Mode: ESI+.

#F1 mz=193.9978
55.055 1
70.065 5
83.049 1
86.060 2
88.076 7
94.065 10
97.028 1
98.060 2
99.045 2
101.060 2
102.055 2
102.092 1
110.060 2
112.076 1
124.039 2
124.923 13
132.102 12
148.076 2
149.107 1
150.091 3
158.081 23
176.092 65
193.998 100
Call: No confident match or formula. RT = 0.3 min

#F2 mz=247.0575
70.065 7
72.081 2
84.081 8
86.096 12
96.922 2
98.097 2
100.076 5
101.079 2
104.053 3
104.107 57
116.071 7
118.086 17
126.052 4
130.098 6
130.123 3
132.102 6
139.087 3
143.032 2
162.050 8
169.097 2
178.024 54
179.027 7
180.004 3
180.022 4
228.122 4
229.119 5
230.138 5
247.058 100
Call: By mass alone: 118.086 C5H12NO2+, 116.071 C5H10NO2+, 100.076 C5H10NO+, 86.096 C5H12N+, 84.081 C5H10N+, 70.065 C4H8N+. RT = 0.3 min

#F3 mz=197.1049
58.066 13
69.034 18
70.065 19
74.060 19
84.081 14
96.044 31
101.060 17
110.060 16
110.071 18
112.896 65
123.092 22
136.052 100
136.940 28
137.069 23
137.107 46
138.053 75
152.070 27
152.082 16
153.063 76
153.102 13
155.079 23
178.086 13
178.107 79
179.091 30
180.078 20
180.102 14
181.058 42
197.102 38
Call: The ion is C8H18KN2O+. This ion alone may not settle the call. RT = 0.3 min

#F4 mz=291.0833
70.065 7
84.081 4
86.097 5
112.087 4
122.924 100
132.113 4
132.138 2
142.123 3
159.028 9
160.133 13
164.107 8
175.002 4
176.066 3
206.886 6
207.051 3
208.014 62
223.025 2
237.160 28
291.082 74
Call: By mass alone: 86.097 C5H12N+, 70.065 C4H8N+. RT = 0.3 min

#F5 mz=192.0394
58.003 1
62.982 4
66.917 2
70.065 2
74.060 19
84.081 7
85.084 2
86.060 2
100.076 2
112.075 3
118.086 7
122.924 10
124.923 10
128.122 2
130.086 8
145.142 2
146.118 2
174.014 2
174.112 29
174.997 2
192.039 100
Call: Ion formula probably C6H12KNNaO2+. This ion alone may not settle the call. RT = 0.3 min

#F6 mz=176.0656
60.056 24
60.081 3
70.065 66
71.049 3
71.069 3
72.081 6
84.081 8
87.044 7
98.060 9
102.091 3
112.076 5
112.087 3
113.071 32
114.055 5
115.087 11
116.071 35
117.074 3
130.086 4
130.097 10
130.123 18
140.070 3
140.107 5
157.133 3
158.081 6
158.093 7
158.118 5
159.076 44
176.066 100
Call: By mass alone: 113.071 C5H9N2O+, 98.060 C5H8NO+. RT = 0.3 min

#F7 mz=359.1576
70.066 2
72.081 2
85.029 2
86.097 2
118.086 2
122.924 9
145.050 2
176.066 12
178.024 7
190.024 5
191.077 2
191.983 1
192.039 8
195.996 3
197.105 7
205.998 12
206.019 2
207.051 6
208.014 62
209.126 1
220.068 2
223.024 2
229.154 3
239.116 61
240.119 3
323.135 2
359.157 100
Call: The ion is C14H28KN2O6+. This ion alone may not settle the call. RT = 0.3 min

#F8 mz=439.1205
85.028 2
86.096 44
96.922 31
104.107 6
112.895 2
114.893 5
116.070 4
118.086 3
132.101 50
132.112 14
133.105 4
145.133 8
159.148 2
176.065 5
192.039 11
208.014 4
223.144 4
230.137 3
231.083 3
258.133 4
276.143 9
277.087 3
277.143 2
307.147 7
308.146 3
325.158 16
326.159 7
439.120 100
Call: By mass alone: 145.133 C7H17N2O+, 132.112 C5H14N3O+, 118.086 C5H12NO2+, 116.070 C5H10NO2+, 104.107 C5H14NO+, 86.096 C5H12N+. RT = 0.3 min

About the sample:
Organism or sample type: Homo sapiens
Acquired on: Q Exactive
Study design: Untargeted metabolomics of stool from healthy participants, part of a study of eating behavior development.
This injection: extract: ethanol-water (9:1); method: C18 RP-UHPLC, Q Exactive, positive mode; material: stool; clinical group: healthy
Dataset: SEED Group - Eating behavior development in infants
